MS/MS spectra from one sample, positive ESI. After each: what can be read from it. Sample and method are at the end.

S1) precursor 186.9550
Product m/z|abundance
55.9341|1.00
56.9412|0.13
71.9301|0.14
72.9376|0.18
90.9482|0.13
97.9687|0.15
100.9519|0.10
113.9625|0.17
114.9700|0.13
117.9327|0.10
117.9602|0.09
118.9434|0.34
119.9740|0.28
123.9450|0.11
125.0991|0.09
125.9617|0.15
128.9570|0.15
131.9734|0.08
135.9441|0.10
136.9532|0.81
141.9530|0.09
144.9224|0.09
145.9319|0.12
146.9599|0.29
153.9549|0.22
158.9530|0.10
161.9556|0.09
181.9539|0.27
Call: Likely inorganic or metal-containing ion. Eluted at 1650 s.

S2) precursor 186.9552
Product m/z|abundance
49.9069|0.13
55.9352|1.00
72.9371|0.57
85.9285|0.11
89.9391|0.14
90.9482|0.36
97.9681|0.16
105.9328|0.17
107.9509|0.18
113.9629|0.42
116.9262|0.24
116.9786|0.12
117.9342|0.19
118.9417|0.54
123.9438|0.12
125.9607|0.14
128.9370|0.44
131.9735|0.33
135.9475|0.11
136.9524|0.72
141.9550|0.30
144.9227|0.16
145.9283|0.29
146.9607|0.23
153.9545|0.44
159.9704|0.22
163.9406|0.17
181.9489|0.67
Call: Likely inorganic or metal-containing ion. Eluted at 1675 s.

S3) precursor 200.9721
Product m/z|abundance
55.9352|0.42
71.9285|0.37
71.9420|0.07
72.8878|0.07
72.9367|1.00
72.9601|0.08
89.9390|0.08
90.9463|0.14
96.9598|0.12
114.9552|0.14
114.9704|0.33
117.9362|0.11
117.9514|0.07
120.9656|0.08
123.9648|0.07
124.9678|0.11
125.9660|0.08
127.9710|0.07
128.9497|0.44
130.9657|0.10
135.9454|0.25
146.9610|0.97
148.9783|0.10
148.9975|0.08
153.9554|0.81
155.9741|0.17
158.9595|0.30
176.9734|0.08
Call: Likely inorganic or metal-containing ion. Eluted at 1649 s.

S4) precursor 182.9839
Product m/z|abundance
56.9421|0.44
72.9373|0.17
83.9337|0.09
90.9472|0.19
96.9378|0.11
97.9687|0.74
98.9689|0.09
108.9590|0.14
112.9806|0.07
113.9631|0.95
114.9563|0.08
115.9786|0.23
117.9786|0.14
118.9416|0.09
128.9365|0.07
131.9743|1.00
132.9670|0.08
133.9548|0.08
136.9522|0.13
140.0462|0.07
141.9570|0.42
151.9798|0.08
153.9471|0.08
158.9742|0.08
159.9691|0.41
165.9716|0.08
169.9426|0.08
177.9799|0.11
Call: Likely inorganic or metal-containing ion. Eluted at 1658 s.

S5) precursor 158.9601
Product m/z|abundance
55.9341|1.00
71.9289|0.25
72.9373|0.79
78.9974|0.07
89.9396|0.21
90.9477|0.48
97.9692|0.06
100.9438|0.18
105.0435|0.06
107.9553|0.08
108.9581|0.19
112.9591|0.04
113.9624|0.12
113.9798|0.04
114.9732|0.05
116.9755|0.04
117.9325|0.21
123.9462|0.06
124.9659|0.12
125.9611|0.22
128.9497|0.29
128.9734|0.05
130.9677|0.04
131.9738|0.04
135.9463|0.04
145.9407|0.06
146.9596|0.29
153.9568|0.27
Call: Likely inorganic or metal-containing ion. Eluted at 1653 s.

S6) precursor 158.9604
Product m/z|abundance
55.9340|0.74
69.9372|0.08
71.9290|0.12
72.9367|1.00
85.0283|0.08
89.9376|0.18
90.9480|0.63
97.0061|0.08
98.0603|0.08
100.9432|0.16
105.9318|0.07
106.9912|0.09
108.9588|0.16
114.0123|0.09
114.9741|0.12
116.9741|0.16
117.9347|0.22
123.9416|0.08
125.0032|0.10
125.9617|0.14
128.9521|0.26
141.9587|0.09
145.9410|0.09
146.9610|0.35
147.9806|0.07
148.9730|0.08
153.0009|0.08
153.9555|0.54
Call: Likely inorganic or metal-containing ion. Eluted at 1762 s.

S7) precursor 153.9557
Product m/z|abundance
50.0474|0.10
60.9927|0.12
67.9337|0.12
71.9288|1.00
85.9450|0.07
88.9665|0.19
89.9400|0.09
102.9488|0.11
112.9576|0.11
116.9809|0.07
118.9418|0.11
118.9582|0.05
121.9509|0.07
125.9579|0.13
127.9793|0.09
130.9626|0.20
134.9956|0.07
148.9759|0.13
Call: Likely inorganic or metal-containing ion. This scan alone may not settle the call. Eluted at 1661 s.

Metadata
Organism or sample type: Nepenthes x ventrata
MS platform: Bruker Daltonics maXis series
Run details: extract: polar (methanol buffer); method: concentrated injection, positive mode; treatment: untreated (no prey); material: pitcher tissue; time: 72 h
Title: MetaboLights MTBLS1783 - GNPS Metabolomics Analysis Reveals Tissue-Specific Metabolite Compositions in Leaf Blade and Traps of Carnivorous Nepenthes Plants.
